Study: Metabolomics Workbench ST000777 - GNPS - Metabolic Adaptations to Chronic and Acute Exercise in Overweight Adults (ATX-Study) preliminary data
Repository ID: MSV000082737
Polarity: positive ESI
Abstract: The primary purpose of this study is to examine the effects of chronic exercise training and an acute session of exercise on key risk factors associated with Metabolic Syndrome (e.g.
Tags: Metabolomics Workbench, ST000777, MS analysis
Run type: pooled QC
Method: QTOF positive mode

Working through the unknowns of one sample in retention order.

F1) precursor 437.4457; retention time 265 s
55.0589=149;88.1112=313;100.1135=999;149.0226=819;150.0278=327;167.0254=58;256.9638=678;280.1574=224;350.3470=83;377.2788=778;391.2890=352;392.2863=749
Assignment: Best ion formula, uncertain: C28H57N2O+. This scan alone may not settle the call.

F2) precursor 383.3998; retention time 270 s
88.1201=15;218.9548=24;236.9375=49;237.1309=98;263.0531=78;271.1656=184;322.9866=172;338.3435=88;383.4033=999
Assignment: Best ion formula, uncertain: C24H51N2O+. This scan alone may not settle the call.

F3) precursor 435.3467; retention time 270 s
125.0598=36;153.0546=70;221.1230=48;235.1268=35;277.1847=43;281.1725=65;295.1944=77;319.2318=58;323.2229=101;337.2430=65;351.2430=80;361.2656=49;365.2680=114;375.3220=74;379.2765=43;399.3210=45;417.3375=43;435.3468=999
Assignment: Best ion formula, uncertain: C27H47O4+.

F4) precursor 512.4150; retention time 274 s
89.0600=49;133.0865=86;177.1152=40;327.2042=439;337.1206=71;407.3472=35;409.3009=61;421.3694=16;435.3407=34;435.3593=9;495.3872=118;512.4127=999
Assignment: Best ion formula, uncertain: C26H58NO8+. This scan alone may not settle the call.

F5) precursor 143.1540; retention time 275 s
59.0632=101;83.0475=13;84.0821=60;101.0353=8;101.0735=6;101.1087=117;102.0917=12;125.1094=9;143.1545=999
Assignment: Best ion formula, uncertain: C8H19N2+. This scan alone may not settle the call.

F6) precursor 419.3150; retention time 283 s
57.0708=36 <C4H9+>;71.0887=130;85.1022=75;85.1160=12;89.1176=44;127.1498=149;149.0228=499 <C8H5O3+>;167.0341=67 <C8H7O4+>;275.1642=151 <C17H23O3+>;293.1827=54;298.9530=37;419.3163=999 <C26H43O4+ (precursor)>
Assignment: Tentatively Diisononyl phthalate, CC(C)CCCCCCOC(=O)c1ccccc1C(=O)OCCCCCCC(C)C or a related isomer (C26H42O4, [M+H]+). This scan alone may not settle the call. Confidence 0.51.
Candidates for C26H42O4 [M+H]+, with the chance of each: Diisononyl phthalate, CC(C)CCCCCCOC(=O)c1ccccc1C(=O)OCCCCCCC(C)C 51%; Bis(3,5,5-trimethylhexyl) phthalate, CC(CCOC(=O)c1ccccc1C(=O)OCCC(C)CC(C)(C)C)CC(C)(C)C 8%; Dinonyl phthalate, CCCCCCCCCOC(=O)c1ccccc1C(=O)OCCCCCCCCC 4%; bis(4,6-dimethylheptyl) benzene-1,2-dicarboxylate, CC(C)CC(C)CCCOC(=O)c1ccccc1C(=O)OCCCC(C)CC(C)C 3%; none of these 34%

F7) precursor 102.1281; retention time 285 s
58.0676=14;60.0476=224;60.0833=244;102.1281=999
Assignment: Best ion formula, uncertain: C6H16N+.

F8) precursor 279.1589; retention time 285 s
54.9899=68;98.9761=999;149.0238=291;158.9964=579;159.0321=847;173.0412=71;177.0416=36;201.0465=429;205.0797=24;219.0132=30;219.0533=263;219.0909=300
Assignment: Probably not a sample metabolite as such: calcium adduct ion, CaC10H27N2O4+. Confidence 0.73.

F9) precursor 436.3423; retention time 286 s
71.0835=17;149.0245=247;167.0355=98;275.1768=84;293.1776=17;315.9493=72;335.1835=18;391.2863=393 <C24H39O4+ (loss of C2H7N)>;419.3160=561 <C26H43O4+ (loss of NH3)>;436.3416=999 <C26H46NO4+ (precursor)>
Assignment: Likely Diisononyl phthalate, CC(C)CCCCCCOC(=O)c1ccccc1C(=O)OCCCCCCC(C)C or a close isomer (C26H42O4, [M+NH4]+). Confidence 0.74.
Candidates for C26H42O4 [M+NH4]+, with the chance of each: Diisononyl phthalate, CC(C)CCCCCCOC(=O)c1ccccc1C(=O)OCCCCCCC(C)C 74%; Bis(3,5,5-trimethylhexyl) phthalate, CC(CCOC(=O)c1ccccc1C(=O)OCCC(C)CC(C)(C)C)CC(C)(C)C 6%; Dinonyl phthalate, CCCCCCCCCOC(=O)c1ccccc1C(=O)OCCCCCCCCC 3%; none of these 17%

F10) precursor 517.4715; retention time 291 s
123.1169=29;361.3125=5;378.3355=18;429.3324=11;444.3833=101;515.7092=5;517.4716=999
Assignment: Ranked ion formulas (unconfirmed): C33H61N2O2+ (score 0.81, explains 71%). If right, neutral C33H60N2O2, [M+H]+. If C33H61N2O2+: fragment formulas: 444.3833 C29H50NO2+, 378.3355 C24H44NO2+, 123.1169 C9H15+. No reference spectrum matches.

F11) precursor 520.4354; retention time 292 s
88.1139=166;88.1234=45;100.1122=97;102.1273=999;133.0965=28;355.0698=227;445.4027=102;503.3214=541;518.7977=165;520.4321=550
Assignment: Mass differences fit C2H5NO2 to 445.4027. Fragments with one fitting formula: 102.1273 C6H16N+, 100.1122 C6H14N+. No formula scored well. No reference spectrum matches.

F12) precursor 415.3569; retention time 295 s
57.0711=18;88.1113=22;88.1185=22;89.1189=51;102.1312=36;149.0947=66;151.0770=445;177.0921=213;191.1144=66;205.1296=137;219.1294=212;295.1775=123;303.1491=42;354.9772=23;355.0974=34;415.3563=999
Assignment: Best ion formula, uncertain: C28H47O2+. This scan alone may not settle the call.

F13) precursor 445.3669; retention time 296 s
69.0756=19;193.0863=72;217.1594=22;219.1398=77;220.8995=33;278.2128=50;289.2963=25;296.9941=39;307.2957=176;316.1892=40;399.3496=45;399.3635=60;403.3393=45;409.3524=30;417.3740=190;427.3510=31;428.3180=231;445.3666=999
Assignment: Composition C29H49O3+; not identified further. This scan alone may not settle the call.

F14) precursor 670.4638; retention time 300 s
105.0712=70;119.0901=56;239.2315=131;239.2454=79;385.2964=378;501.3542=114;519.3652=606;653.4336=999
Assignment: Ranked ion formulas (unconfirmed): C35H64N3O9+ (score 0.49, explains 70%). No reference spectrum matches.

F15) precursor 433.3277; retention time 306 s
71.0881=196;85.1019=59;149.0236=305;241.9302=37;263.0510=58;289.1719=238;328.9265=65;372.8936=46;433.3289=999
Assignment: Best ion formula, uncertain: C27H45O4+.

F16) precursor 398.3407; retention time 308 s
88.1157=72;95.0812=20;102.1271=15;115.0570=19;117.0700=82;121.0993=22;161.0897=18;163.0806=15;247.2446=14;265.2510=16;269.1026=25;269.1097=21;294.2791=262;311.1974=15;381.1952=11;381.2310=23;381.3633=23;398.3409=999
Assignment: Fragments with one fitting formula: 117.0700 C9H9+, 102.1271 C6H16N+. Ranked ion formulas (unconfirmed): C27H44NO+ (score 0.40, explains 32%). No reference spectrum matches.

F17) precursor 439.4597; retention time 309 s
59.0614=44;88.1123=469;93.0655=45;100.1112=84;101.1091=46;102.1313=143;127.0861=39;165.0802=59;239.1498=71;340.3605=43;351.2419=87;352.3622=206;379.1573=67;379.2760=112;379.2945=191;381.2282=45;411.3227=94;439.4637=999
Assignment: Composition C28H59N2O+; not identified further. This scan alone may not settle the call.

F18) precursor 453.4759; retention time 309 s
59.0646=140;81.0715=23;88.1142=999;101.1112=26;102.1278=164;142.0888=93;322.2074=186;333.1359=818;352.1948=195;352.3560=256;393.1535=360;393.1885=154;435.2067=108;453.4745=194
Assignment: Best ion formula, uncertain: C29H61N2O+. This scan alone may not settle the call.

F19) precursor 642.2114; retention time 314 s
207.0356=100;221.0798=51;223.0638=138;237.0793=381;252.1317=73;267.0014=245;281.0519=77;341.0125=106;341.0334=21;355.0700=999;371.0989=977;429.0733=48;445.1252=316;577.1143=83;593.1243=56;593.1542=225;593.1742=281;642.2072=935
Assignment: Likely siloxane background ion. Confidence 0.95.

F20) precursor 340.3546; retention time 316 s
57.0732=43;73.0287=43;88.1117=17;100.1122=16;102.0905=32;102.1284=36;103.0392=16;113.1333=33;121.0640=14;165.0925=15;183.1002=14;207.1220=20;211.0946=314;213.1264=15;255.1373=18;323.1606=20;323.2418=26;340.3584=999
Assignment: Fragments with one fitting formula: 113.1333 C8H17+, 103.0392 C4H7O3+, 102.1284 C6H16N+, 100.1122 C6H14N+, 88.1117 C5H14N+, 73.0287 C3H5O2+. No formula scored well. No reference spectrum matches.

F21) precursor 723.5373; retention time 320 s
146.9808=8;500.4766=5;532.4860=5;540.4734=194 <C34H63NNaO2+>;664.4664=248 <C36H68NNaO6P+ (loss of C3H9N)>;721.2520=10;723.5378=999 <C39H77N2NaO6P+ (precursor)>
Assignment: A weak lead: SM 34:2;O2, C39H77N2O6P, [M+Na]+. Confidence 0.55.

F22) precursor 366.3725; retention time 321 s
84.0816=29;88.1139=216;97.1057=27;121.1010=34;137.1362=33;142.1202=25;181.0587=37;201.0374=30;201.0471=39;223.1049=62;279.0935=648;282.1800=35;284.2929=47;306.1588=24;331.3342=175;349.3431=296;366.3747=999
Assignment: Best ion formula, uncertain: C24H48NO+.

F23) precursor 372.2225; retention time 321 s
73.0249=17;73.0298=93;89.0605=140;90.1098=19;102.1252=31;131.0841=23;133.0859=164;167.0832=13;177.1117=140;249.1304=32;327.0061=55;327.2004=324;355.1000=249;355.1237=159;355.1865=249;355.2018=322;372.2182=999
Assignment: Mass differences fit CH3NO to 327.2004. Fragments with one fitting formula: 89.0605 C4H9O2+. No formula scored well. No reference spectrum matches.

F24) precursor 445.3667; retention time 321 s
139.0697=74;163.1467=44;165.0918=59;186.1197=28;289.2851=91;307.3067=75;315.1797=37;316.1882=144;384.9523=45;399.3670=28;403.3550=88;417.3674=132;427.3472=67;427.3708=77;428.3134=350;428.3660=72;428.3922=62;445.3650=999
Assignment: Best ion formula, uncertain: C29H49O3+. This scan alone may not settle the call.

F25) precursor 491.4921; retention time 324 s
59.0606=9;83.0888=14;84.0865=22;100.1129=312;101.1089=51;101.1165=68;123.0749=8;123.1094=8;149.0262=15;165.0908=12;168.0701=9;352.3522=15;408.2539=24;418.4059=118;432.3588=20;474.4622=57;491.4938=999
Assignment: Ranked ion formulas (unconfirmed): C32H63N2O+ (score 0.92, explains 39%). If right, neutral C32H62N2O, [M+H]+. If C32H63N2O+: assigned ions: 418.4059 C28H52NO+, 100.1129 C6H14N+. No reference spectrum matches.
